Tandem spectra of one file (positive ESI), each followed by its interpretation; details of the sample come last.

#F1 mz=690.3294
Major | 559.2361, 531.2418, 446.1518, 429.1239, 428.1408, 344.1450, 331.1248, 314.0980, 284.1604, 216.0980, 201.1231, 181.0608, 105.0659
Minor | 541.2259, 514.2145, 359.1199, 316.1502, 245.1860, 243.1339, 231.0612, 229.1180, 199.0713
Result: Fragments with one fitting formula: 105.0659 C3H9N2O2+. It comes off at 2.7 min.

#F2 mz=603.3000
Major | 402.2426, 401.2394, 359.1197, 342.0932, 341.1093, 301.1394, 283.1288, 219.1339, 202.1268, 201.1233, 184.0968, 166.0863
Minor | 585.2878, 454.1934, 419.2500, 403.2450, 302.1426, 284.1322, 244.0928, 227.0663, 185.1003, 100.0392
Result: Fragments with one fitting formula: 100.0392 C4H6NO2+. It comes off at 2.7 min.

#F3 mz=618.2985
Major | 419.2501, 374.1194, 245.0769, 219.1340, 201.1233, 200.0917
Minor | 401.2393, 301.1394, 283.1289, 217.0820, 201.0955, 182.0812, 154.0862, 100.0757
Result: Fragments with one fitting formula: 154.0862 C8H12NO2+, 100.0757 C5H10NO+. It comes off at 2.7 min.

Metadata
Source: Streptomyces sp.
Mass spectrometer: Q Exactive
This injection: material: culture extract; time: 14 days; medium: ISP-2 agar; extract: methanol; method: C18 reversed phase, positive mode DDA, Q Exactive
Dataset: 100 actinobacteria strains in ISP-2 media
